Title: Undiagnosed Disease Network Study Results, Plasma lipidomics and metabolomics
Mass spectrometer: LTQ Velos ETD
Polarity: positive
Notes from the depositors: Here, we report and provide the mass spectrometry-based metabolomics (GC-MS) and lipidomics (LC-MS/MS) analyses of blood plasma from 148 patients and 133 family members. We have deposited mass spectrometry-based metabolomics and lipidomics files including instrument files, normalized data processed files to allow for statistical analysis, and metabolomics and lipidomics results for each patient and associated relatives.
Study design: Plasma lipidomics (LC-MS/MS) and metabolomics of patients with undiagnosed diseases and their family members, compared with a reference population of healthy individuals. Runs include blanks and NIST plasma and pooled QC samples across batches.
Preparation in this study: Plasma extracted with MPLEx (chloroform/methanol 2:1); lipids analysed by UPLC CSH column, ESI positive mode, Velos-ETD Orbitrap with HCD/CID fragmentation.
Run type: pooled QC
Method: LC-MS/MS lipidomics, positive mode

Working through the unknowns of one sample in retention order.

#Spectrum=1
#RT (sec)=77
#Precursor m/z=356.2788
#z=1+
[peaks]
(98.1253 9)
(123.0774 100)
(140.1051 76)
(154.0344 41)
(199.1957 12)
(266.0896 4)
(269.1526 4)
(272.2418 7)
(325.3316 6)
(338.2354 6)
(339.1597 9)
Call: Tentative composition C20H38NO4+. Much of the strong signal is not assigned to this ion.

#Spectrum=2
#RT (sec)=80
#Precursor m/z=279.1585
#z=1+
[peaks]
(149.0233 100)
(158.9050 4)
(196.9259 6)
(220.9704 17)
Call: C16H23O4+; most likely C16H22O4 as [M+H]+. No structure assigned. Class: Benzene and substituted derivatives. Estimated probability 0.95.
Annotated peaks: 149.0233 C8H5O3+ loss of C8H18O
Possible structures for C16H22O4 [M+H]+ (probability): Dibutyl phthalate, CCCCOC(=O)c1ccccc1C(=O)OCCCC: 30%; Diisobutyl phthalate, CC(C)COC(=O)c1ccccc1C(=O)OCC(C)C: 11%; MEHP, CCCCC(CC)COC(=O)c1ccccc1C(=O)O: 8%; Octyl hydrogen phthalate, CCCCCCCCOC(=O)c1ccccc1C(=O)O: 5%; something else: 46%

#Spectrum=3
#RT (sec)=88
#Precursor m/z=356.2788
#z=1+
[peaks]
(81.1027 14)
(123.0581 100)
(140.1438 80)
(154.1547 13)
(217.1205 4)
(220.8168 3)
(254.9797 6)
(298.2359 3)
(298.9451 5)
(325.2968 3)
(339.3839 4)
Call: Tentative composition C20H38NO4+. Much of the strong signal is not assigned to this ion.

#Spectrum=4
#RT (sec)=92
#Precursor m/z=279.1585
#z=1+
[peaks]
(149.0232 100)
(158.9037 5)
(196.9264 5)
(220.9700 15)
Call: C16H23O4+; most likely C16H22O4 as [M+H]+. No structure assigned. Estimated probability 0.95.
Annotated peaks: 149.0232 C8H5O3+ loss of C8H18O
Possible structures for C16H22O4 [M+H]+ (probability): Dibutyl phthalate, CCCCOC(=O)c1ccccc1C(=O)OCCCC: 30%; Diisobutyl phthalate, CC(C)COC(=O)c1ccccc1C(=O)OCC(C)C: 11%; MEHP, CCCCC(CC)COC(=O)c1ccccc1C(=O)O: 8%; Octyl hydrogen phthalate, CCCCCCCCOC(=O)c1ccccc1C(=O)O: 5%; something else: 46%

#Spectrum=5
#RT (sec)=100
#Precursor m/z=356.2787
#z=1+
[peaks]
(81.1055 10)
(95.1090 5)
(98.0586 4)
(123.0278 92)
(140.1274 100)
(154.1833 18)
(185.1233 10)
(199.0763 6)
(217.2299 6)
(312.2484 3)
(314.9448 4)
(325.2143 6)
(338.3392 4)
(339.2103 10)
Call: Tentative composition C20H38NO4+. This scan alone may not settle the call. Much of the strong signal is not assigned to this ion.

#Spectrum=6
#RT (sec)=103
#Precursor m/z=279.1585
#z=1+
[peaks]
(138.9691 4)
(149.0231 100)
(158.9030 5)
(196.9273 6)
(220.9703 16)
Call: C16H23O4+; most likely C16H22O4 as [M+H]+. No structure assigned. Class: Benzene and substituted derivatives. Estimated probability 0.95.
Annotated peaks: 149.0231 C8H5O3+ loss of C8H18O
Possible structures for C16H22O4 [M+H]+ (probability): Dibutyl phthalate, CCCCOC(=O)c1ccccc1C(=O)OCCCC: 30%; Diisobutyl phthalate, CC(C)COC(=O)c1ccccc1C(=O)OCC(C)C: 11%; MEHP, CCCCC(CC)COC(=O)c1ccccc1C(=O)O: 8%; Octyl hydrogen phthalate, CCCCCCCCOC(=O)c1ccccc1C(=O)O: 5%; something else: 46%

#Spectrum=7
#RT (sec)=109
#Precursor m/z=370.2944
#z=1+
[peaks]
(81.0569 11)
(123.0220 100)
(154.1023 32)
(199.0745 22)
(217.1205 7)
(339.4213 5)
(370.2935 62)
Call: Tentative composition C21H40NO4+. This scan alone may not settle the call.

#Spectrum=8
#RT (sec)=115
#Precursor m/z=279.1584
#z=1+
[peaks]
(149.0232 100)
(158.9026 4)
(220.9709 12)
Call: C16H23O4+; most likely C16H22O4 as [M+H]+. No structure assigned. Class: Benzene and substituted derivatives. Estimated probability 0.82.
Annotated peaks: 149.0232 C8H5O3+ loss of C8H18O
Possible structures for C16H22O4 [M+H]+ (probability): Dibutyl phthalate, CCCCOC(=O)c1ccccc1C(=O)OCCCC: 27%; Diisobutyl phthalate, CC(C)COC(=O)c1ccccc1C(=O)OCC(C)C: 7%; Octyl hydrogen phthalate, CCCCCCCCOC(=O)c1ccccc1C(=O)O: 7%; something else: 59%

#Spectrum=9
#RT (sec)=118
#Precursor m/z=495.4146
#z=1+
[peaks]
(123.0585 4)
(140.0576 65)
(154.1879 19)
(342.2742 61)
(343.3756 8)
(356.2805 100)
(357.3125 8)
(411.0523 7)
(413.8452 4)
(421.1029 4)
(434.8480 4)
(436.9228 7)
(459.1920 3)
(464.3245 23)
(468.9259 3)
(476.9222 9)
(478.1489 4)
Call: Tentative composition C29H55N2O4+. Estimated probability 0.56.
Annotated peaks: 357.3125 C20H41N2O3+ loss of C9H14O; 356.2805 C20H38NO4+ loss of C9H17N; 140.0576 C6H8N2O2+•

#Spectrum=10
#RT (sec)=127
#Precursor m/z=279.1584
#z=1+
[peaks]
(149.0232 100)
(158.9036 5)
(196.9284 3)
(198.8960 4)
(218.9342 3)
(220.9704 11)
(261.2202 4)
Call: C16H23O4+; most likely C16H22O4 as [M+H]+. No structure assigned. Estimated probability 0.94.
Annotated peaks: 149.0232 C8H5O3+ loss of C8H18O
Possible structures for C16H22O4 [M+H]+ (probability): Dibutyl phthalate, CCCCOC(=O)c1ccccc1C(=O)OCCCC: 30%; Diisobutyl phthalate, CC(C)COC(=O)c1ccccc1C(=O)OCC(C)C: 11%; MEHP, CCCCC(CC)COC(=O)c1ccccc1C(=O)O: 8%; Octyl hydrogen phthalate, CCCCCCCCOC(=O)c1ccccc1C(=O)O: 5%; something else: 46%

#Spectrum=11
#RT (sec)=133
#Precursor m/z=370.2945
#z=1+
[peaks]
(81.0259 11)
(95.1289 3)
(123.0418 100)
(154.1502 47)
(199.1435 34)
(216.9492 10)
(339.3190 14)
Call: Tentative composition C21H40NO4+. This scan alone may not settle the call. Much of the strong signal is not assigned to this ion.

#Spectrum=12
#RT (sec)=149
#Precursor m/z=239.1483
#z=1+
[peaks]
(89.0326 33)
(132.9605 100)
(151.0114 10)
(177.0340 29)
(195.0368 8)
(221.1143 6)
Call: Ion formula C10H23O6+; adduct and structure open. This scan alone may not settle the call. Much of the strong signal is not assigned to this ion.

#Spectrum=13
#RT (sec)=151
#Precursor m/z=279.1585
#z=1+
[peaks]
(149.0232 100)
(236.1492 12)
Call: C16H23O4+; most likely C16H22O4 as [M+H]+. No structure assigned. Class: Benzene and substituted derivatives. Estimated probability 0.84.
Annotated peaks: 149.0232 C8H5O3+ loss of C8H18O
Possible structures for C16H22O4 [M+H]+ (probability): Diisobutyl phthalate, CC(C)COC(=O)c1ccccc1C(=O)OCC(C)C: 33%; Octyl hydrogen phthalate, CCCCCCCCOC(=O)c1ccccc1C(=O)O: 7%; Dibutyl phthalate, CCCCOC(=O)c1ccccc1C(=O)OCCCC: 7%; 2-Methyl butyl propyl phthalate, CCCOC(=O)c1ccccc1C(=O)OCC(C)CC: 5%; something else: 48%

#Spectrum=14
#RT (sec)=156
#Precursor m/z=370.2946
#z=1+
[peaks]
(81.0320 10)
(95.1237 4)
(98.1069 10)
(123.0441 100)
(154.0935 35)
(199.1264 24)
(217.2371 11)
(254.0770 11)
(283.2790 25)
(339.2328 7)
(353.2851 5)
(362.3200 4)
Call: Tentative composition C21H40NO4+.

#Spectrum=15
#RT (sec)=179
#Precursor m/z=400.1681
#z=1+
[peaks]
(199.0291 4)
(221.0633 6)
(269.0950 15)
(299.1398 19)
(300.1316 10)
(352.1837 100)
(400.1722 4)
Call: Ion formula C21H26N3O3S+; adduct and structure open. This scan alone may not settle the call.

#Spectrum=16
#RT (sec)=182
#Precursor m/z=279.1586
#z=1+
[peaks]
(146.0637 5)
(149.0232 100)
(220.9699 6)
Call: C16H23O4+; most likely C16H22O4 as [M+H]+. No structure assigned. Class: Benzene and substituted derivatives. Estimated probability 0.94.
Annotated peaks: 149.0232 C8H5O3+ loss of C8H18O
Possible structures for C16H22O4 [M+H]+ (probability): Dibutyl phthalate, CCCCOC(=O)c1ccccc1C(=O)OCCCC: 30%; Diisobutyl phthalate, CC(C)COC(=O)c1ccccc1C(=O)OCC(C)C: 11%; MEHP, CCCCC(CC)COC(=O)c1ccccc1C(=O)O: 8%; Octyl hydrogen phthalate, CCCCCCCCOC(=O)c1ccccc1C(=O)O: 5%; something else: 46%
